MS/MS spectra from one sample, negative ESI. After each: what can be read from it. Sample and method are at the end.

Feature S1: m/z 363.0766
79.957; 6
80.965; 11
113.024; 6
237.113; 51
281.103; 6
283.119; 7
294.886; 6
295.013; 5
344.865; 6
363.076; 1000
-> Ion formula probably C14H19O9S-. Energy setting: 15.
Peak formulas, by exact mass: 80.965 HO3S-; 113.024 C5H5O3-; 237.113 C13H17O4-; 281.103 C14H17O6-; 283.119 C14H19O6-; 295.013 C9H11O9S-; 363.076 precursor

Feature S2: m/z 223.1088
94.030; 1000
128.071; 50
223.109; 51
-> Ion formula probably C11H15N2O3-. Energy setting: 30.
Peak formulas, by exact mass: 94.030 C5H4NO-; 128.071 C6H10NO2-; 223.109 precursor

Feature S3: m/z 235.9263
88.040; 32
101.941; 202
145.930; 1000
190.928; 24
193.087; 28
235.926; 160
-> Likely inorganic or metal-containing ion. This scan alone may not settle the call. Energy setting: 10.

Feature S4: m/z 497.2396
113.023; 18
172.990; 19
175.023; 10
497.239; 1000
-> Ion formula probably C25H37O10-. Energy setting: 20.
Peak formulas, by exact mass: 113.023 C5H5O3-; 175.023 C6H7O6-; 497.239 precursor
Possible structures for C25H38O10 [M-H]- (probability): CC12CCC(OC3OC(C(=O)O)C(O)C(O)C3O)CC1CC(=O)C1C2CCC2(C)C(O)C(O)CC12 (0.18); something else (0.82)

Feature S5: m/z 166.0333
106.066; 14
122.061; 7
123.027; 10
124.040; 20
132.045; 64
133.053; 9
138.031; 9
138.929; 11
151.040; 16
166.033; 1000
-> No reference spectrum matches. No formula scored well. Mass differences fit H2S to 132.045, HNCO to 123.027. Small ions: 106.066 C7H8N-. Energy setting: 20.

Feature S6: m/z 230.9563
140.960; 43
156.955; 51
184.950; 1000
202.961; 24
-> Likely inorganic or metal-containing ion. Energy setting: 20.

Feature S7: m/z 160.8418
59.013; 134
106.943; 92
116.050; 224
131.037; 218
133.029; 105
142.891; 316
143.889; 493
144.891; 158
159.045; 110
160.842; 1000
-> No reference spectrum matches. No formula scored well. Energy setting: 50.

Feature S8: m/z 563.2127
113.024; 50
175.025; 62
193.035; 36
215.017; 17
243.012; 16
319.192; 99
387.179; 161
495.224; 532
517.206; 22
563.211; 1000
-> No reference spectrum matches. No formula scored well. Mass differences fit C6H8O6 to 387.179. Small ions: 113.024 C5H5O3-. Energy setting: 15.

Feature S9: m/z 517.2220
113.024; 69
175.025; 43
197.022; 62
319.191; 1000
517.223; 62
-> Ion formula probably C25H38ClO9-. Energy setting: 25.
Peak formulas, by exact mass: 113.024 C5H5O3-; 175.025 C6H7O6-; 197.022 C6H10ClO5-; 319.191 C19H27O4-; 517.223 precursor

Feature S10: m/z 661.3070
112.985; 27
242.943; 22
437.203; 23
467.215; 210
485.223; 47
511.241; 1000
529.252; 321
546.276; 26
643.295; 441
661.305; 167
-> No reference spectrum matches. Ranked ion formulas (unconfirmed): C27H53N2O12S2- (100% of fragment height). Mass differences fit H2O to 643.295. Energy setting: 20.

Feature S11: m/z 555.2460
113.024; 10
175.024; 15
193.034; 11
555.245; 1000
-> C27H39O12-; most likely C27H40O12 as [M-H]-. No structure assigned. Energy setting: 15.
Peak formulas, by exact mass: 113.024 C5H5O3-; 175.024 C6H7O6-; 193.034 C6H9O7-; 555.245 precursor

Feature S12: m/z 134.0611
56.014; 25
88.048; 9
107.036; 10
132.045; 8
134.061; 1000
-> C8H8NO-; most likely C8H9NO as [M-H]-. No structure assigned. Energy setting: 20.

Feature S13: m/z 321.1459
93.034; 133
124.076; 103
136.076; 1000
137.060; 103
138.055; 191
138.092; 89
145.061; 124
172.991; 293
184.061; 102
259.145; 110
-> C16H21N2O5-; most likely C16H22N2O5 as [M-H]-. No structure assigned. Energy setting: 30.
Peak formulas, by exact mass: 93.034 C6H5O-; 124.076 C7H10NO-; 136.076 C8H10NO-; 137.060 C8H9O2-; 138.055 C7H8NO2-; 138.092 C8H12NO-; 145.061 C5H9N2O3-; 184.061 C8H10NO4-; 259.145 C15H19N2O2-

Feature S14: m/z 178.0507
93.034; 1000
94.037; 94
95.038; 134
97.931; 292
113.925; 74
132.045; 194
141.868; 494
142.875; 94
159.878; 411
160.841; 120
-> Ion formula probably C9H8NO3-. Energy setting: 50.

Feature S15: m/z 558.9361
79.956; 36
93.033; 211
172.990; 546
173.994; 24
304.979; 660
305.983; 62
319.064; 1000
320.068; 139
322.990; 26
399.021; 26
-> Likely inorganic or metal-containing ion. This scan alone may not settle the call. Energy setting: 50.

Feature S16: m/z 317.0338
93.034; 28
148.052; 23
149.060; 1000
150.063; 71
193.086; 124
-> Likely calcium adduct ion: CaC14H13O6-. Energy setting: 50.

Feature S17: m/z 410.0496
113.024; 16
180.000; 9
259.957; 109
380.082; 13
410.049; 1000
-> C16H16N3O6S2-; most likely C16H17N3O6S2 as [M-H]-. No structure assigned. This scan alone may not settle the call. Energy setting: 15.
Peak formulas, by exact mass: 113.024 C5H5O3-; 259.957 C7H4N2O5S2-•; 410.049 precursor
Possible structures for C16H17N3O6S2 [M-H]- (probability): COc1c(C)cnc(CS(=O)c2nc3ccc(OS(=O)(=O)O)cc3[nH]2)c1C (in silico) (0.10); something else (0.90)

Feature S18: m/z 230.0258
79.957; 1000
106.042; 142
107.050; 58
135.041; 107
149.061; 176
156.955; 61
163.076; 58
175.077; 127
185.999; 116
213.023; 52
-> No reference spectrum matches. Ranked ion formulas (unconfirmed): C7H8N3O4S- (62% of fragment height). Energy setting: 40.

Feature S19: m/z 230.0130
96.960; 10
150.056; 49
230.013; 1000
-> C8H8NO5S-; most likely C8H9NO5S as [M-H]-. No structure assigned. This scan alone may not settle the call. Energy setting: 10.
Peak formulas, by exact mass: 96.960 HO4S-; 150.056 C8H8NO2-; 230.013 precursor
Possible structures for C8H9NO5S [M-H]- (probability): (3-acetamidophenyl) hydrogen sulfate, CC(=O)Nc1cccc(OS(=O)(=O)O)c1 (0.09); Captan SO3, O=C1N=C(OS(=O)(=O)O)C2CC=CCC12 (0.06); NC(=O)Cc1cccc(OS(=O)(=O)O)c1 (in silico) (0.04); something else (0.81)

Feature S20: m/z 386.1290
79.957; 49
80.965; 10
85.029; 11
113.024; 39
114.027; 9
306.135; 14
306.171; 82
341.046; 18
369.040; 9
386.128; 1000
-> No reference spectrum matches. Ranked ion formulas (unconfirmed): C17H24NO7S- (70% of fragment height). Mass differences fit SO3 to 306.171. Small ions: 113.024 C5H5O3-, 85.029 C4H5O2-. Energy setting: 25.

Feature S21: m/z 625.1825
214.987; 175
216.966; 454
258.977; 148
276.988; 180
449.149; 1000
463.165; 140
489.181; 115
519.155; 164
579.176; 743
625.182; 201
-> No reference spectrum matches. Ranked ion formulas (unconfirmed): C25H37O16S- (100% of fragment height). Mass differences fit CH2O2 to 579.176, C6H8O6 to 449.149. Energy setting: 20.

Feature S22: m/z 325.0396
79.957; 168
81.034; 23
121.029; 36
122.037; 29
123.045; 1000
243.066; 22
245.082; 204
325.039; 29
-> C14H13O7S-; most likely C14H14O7S as [M-H]-. No structure assigned. Energy setting: 40.
Peak formulas, by exact mass: 123.045 C7H7O2-; 245.082 C14H13O4-; 325.039 precursor

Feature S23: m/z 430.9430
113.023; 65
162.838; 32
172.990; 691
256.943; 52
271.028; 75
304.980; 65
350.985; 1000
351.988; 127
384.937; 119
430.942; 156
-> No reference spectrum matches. Ranked ion formulas (unconfirmed): C14H8ClN2O8S2- (82% of fragment height). Mass differences fit CH2O2 to 384.937, SO3 to 350.985. Energy setting: 20.

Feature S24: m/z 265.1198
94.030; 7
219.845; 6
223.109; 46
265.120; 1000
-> C13H17N2O4-; most likely C13H18N2O4 as [M-H]-. No structure assigned. This scan alone may not settle the call. Energy setting: 10.
Peak formulas, by exact mass: 94.030 C5H4NO-; 223.109 C11H15N2O3-; 265.120 precursor
Possible structures for C13H18N2O4 [M-H]- (probability): CC(=O)NC(CCCCn1cccc1C=O)C(=O)O (in silico) (0.17); CC(=O)NC(CCCCn1ccccc1=O)C(=O)O (in silico) (0.03); something else (0.80)

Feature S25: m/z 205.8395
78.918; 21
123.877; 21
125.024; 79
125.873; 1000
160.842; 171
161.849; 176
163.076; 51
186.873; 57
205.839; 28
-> Likely inorganic or metal-containing ion. Energy setting: 20.

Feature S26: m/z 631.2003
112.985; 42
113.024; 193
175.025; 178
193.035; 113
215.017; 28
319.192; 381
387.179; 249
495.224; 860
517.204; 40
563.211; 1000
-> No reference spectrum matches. Ranked ion formulas (unconfirmed): C26H35N2O16- (96% of fragment height). Small ions: 113.024 C5H5O3-. Energy setting: 20.

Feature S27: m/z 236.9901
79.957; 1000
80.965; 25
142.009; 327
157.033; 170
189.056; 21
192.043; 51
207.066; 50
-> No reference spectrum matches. Ranked ion formulas (unconfirmed): C7H9O5S2- (69% of fragment height). Mass differences fit SO3 to 157.033. Energy setting: 40.

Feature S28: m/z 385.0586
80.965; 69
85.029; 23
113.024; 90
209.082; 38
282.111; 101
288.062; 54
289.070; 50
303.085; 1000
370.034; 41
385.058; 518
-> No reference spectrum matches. Ranked ion formulas (unconfirmed): C16H17O9S- (90% of fragment height). Small ions: 113.024 C5H5O3-. Energy setting: 25.

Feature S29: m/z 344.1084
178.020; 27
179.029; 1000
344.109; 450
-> C17H18N3O3S-; most likely C17H19N3O3S as [M-H]-. No structure assigned. Energy setting: 15.
Peak formulas, by exact mass: 179.029 C8H7N2OS-; 344.109 precursor

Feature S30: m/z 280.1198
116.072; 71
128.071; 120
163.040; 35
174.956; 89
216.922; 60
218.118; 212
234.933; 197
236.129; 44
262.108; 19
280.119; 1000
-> Ion formula probably C14H18NO5-. Energy setting: 20.
Peak formulas, by exact mass: 116.072 C5H10NO2-; 128.071 C6H10NO2-; 163.040 C9H7O3-; 218.118 C13H16NO2-; 236.129 C13H18NO3-; 262.108 C14H16NO4-; 280.119 precursor
Possible structures for C14H19NO5 [M-H]- (probability): CC(C)(C)c1cc(C(C)(C)C(=O)O)c(O)cc1[N+](=O)[O-] (0.11); Cc1cocc1C(O)CC(=O)N1C(=O)OCC1C(C)C (0.06); CC(C)OCC(=O)NC(Cc1ccc(O)cc1)C(=O)O (0.04); something else (0.79)

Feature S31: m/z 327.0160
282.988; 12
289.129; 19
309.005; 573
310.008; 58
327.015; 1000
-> C11H12NaO8S-; most likely C11H14O8S as [M+Na-2H]-. No structure assigned. This ion alone may not settle the call. Energy setting: 10.
Peak formulas, by exact mass: 309.005 C11H10NaO7S-; 327.015 precursor

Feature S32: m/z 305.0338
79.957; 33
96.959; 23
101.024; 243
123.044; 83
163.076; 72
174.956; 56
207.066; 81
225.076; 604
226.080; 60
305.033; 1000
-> Tentatively 4-hydroxy-5-(4-hydroxy-3-sulfooxyphenyl)pentanoic acid, O=C(O)CCC(O)Cc1ccc(O)c(OS(=O)(=O)O)c1 or a related isomer (C11H14O8S, [M-H]-). Energy setting: 25.
Peak formulas, by exact mass: 101.024 C4H5O3-; 123.044 C7H7O2-; 163.076 C10H11O2-; 174.956 CH3O8S-; 207.066 C11H11O4-; 225.076 C11H13O5-; 305.033 precursor
Possible structures for C11H14O8S [M-H]- (probability): 4-Hydroxy-5-(3',4'-dihydroxyphenyl)-valeric acid 4'-sulfate, O=C(O)CCC(O)Cc1ccc(OS(=O)(=O)O)c(O)c1 (0.09); 4-hydroxy-5-(4-hydroxy-3-sulfooxyphenyl)pentanoic acid, O=C(O)CCC(O)Cc1ccc(O)c(OS(=O)(=O)O)c1 (0.07); something else (0.84)

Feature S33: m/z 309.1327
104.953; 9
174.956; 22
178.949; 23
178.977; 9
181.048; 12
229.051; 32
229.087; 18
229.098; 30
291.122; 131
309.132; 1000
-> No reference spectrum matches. Ranked ion formulas (unconfirmed): C16H21O6- (44% of fragment height). The first would be C16H22O6 as [M-H]-. Assuming C16H21O6-: fragments: 291.122 C16H19O5-, 229.087 C14H13O3-, 229.051 C13H9O4-. Mass differences fit H2O to 291.122. Energy setting: 25.

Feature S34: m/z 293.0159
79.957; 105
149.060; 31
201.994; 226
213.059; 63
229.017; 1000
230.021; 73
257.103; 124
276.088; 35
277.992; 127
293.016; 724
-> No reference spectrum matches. Ranked ion formulas (unconfirmed): C10H13O6S2- (65% of fragment height). Energy setting: 20.

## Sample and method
Study organism: Homo sapiens
Data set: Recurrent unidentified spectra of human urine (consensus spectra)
